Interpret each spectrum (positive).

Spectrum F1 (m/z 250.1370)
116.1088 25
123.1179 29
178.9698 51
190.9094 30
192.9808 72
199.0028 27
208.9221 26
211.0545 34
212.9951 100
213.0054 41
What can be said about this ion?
Fragments with one fitting formula: 123.1179 C9H15+. RT = 164 s

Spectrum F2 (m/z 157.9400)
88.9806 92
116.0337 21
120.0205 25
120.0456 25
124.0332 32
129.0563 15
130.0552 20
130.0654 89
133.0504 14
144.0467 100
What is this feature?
No annotation. RT = 164 s

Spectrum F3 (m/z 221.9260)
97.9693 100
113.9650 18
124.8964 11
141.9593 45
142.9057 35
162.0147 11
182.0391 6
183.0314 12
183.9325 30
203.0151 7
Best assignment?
Reads as inorganic or metal-containing ion. RT = 164 s

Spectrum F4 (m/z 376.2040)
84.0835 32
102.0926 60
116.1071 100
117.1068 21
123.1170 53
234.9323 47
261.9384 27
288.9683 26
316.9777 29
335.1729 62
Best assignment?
Fragments with one fitting formula: 123.1170 C9H15+, 116.1071 C6H14NO+. RT = 165 s

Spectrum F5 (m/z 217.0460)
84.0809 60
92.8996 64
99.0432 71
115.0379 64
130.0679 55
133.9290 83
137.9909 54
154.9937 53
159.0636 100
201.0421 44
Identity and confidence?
No confident match or formula. RT = 165 s

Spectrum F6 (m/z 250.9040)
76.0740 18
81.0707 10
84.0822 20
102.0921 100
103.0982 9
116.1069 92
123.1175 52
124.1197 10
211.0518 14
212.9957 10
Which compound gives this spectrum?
Unknown. RT = 165 s

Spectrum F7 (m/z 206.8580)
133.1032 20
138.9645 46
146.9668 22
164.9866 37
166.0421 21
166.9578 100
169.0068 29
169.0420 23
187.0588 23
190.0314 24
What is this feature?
Not annotated. RT = 165 s

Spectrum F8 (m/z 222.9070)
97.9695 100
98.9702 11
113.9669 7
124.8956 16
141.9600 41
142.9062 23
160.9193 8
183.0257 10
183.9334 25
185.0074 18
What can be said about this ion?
Reads as inorganic or metal-containing ion. RT = 166 s

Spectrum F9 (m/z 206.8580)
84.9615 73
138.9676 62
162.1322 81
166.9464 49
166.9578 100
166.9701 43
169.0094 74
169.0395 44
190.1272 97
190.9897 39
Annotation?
Not annotated. RT = 166 s

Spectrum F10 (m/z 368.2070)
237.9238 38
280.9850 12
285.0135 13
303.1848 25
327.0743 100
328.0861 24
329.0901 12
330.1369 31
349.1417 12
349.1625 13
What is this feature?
Tentative composition C19H30NO6+. Much of the strong signal is not assigned to this ion. RT = 167 s

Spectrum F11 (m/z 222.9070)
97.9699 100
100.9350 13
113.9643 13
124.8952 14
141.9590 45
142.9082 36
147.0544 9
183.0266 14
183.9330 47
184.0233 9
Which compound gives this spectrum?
Reads as inorganic or metal-containing ion. RT = 167 s

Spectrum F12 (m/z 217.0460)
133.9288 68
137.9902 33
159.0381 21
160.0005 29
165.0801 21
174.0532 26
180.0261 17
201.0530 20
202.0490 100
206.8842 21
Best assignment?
No annotation. RT = 167 s

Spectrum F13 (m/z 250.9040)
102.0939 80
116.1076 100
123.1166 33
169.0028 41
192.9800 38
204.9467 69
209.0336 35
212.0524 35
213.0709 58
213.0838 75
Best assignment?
Unknown. RT = 167 s

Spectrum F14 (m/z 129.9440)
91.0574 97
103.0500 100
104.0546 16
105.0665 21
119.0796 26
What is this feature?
Unknown. RT = 167 s

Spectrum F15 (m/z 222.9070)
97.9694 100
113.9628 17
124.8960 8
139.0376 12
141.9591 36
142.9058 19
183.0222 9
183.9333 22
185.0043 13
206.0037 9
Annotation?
Reads as inorganic or metal-containing ion. RT = 168 s

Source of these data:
Organism: Lecanicillium psalliotae
MS platform: Xevo TQ MS
Run details: medium: brown rice; strain: H35
Project: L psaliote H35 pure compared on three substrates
